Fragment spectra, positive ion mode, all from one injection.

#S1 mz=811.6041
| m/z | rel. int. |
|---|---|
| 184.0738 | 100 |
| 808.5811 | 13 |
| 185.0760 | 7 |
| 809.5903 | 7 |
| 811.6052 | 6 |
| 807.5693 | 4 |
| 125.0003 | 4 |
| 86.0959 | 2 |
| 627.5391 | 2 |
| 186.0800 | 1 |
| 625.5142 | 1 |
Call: [M+H]+ of PC 38:4, C46H84NO8P. What was isolated is the M+1 isotope of that ion. (p = 0.90). tR 11.2 min.

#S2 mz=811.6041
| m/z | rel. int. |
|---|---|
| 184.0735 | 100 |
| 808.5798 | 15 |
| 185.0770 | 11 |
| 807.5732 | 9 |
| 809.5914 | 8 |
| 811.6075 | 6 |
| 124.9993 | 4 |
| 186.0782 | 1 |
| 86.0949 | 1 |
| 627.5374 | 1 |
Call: [M+H]+ of PC 38:4, C46H84NO8P. What was isolated is the M+1 isotope of that ion. (p = 0.91). tR 11.1 min.

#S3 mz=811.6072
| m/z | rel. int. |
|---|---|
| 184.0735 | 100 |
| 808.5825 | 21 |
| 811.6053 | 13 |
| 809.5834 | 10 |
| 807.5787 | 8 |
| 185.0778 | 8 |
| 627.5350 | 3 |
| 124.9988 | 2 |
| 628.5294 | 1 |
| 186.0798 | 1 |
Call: Probably PC 38:4, C46H84NO8P, as [M+H]+. What was isolated is the M+1 isotope of that ion. (p = 0.73). tR 11.2 min.

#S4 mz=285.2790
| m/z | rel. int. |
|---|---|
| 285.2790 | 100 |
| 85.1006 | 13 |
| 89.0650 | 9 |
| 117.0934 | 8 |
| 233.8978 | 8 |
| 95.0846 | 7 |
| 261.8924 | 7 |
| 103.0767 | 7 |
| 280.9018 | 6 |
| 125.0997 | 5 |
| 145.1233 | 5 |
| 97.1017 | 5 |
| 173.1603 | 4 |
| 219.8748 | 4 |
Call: Tentatively the lipid FA 18:0 (C18H36O2, [M+H]+). tR 10.9 min.

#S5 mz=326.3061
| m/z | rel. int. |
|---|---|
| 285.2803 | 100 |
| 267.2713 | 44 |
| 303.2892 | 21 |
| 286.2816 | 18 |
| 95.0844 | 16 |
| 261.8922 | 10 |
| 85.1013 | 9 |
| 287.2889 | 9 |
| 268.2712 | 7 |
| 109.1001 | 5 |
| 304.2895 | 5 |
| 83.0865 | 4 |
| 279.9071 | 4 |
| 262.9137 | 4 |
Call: Composition C20H40NO2+; not identified further. This scan alone may not settle the call. tR 11.0 min.

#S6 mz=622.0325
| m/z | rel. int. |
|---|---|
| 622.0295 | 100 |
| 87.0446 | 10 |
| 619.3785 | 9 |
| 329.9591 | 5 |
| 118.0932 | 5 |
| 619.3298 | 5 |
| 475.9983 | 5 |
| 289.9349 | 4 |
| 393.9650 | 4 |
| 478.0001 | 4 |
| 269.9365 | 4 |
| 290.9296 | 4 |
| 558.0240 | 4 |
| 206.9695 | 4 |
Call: Small ions: 87.0446 C4H7O2+. tR 11.2 min.

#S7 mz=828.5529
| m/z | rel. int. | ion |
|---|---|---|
| 828.5494 | 100 | precursor |
| 184.0741 | 75 |  |
| 645.4853 | 32 |  |
| 769.4801 | 24 | C43H71NaO8P+ (loss of C3H9N) |
| 146.9823 | 23 | C2H5NaO4P+ |
| 646.4886 | 17 |  |
| 86.0961 | 12 | C5H12N+ |
| 770.4832 | 10 |  |
| 771.4831 | 4 |  |
| 185.0793 | 4 |  |
| 649.5175 | 4 |  |
| 623.5037 | 4 |  |
| 773.5075 | 4 | C43H75NaO8P+ (loss of C3H5N) |
| 647.4922 | 4 |  |
Call: Tentative composition C46H80NNaO8P+. (p = 0.89). tR 11.0 min.

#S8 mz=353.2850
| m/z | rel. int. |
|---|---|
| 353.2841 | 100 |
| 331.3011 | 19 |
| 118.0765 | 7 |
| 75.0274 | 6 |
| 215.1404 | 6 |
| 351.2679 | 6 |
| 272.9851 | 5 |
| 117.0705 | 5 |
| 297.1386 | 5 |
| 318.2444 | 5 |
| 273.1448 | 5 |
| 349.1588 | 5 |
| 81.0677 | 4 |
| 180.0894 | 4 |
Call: Small ions: 117.0705 C9H9+. tR 11.0 min.

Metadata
Organism: Mus musculus
MS platform: maXis
Preparation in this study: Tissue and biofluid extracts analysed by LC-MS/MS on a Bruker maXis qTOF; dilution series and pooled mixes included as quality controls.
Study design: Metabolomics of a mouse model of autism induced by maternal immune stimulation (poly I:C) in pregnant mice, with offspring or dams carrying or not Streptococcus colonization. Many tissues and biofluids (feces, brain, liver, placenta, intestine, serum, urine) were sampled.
Treatment: poly I:C, no Streptococcus
Material: small intestine
Project: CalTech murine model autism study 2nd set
